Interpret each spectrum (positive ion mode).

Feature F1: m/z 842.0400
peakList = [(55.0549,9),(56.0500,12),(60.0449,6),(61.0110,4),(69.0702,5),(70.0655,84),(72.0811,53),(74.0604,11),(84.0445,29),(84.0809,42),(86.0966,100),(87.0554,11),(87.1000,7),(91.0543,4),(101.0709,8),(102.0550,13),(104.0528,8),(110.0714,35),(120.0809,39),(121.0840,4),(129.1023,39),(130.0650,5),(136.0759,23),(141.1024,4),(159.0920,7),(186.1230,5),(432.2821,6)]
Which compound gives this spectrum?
Fragments with one fitting formula: 159.0920 C10H11N2+, 136.0759 C8H10NO+, 120.0809 C8H10N+, 110.0714 C5H8N3+, 102.0550 C4H8NO2+, 101.0709 C4H9N2O+, 87.0554 C3H7N2O+, 86.0966 C5H12N+, 84.0809 C5H10N+, 84.0445 C4H6NO+, 74.0604 C3H8NO+, 72.0811 C4H10N+, 70.0655 C4H8N+, 69.0702 C5H9+, 60.0449 C2H6NO+, 56.0500 C3H6N+, 55.0549 C4H7+. Commonly read as 136.0759 (tyrosine immonium), 120.0809 (phenylalanine immonium), 110.0714 (histidine immonium), though other structures fit. Retention time: 281 s.

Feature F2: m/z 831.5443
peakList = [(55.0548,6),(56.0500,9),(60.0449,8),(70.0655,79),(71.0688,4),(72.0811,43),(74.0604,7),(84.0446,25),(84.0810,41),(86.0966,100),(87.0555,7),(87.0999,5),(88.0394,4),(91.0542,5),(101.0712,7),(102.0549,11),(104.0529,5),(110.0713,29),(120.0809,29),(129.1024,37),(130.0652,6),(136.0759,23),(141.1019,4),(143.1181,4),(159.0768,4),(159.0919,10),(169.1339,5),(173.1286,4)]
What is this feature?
Fragments with one fitting formula: 169.1339 C9H17N2O+, 159.0919 C10H11N2+, 136.0759 C8H10NO+, 130.0652 C9H8N+, 120.0809 C8H10N+, 110.0713 C5H8N3+, 102.0549 C4H8NO2+, 101.0712 C4H9N2O+, 87.0555 C3H7N2O+, 86.0966 C5H12N+, 84.0810 C5H10N+, 84.0446 C4H6NO+, 74.0604 C3H8NO+, 72.0811 C4H10N+, 70.0655 C4H8N+, 60.0449 C2H6NO+, 56.0500 C3H6N+, 55.0548 C4H7+. Commonly read as 136.0759 (tyrosine immonium), 120.0809 (phenylalanine immonium), 110.0713 (histidine immonium), though other structures fit. Retention time: 286 s.

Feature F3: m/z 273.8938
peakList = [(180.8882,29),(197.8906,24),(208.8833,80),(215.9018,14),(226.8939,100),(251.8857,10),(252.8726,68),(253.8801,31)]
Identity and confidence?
Reads as inorganic or metal-containing ion. Estimated probability 0.65. Retention time: 737 s.

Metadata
Source: Mus musculus
Instrument: Q Exactive
This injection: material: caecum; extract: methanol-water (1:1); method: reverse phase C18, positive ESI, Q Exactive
Data set: ABX 3D Mouse Plates 1-16
Tags: 3DMouse
MassIVE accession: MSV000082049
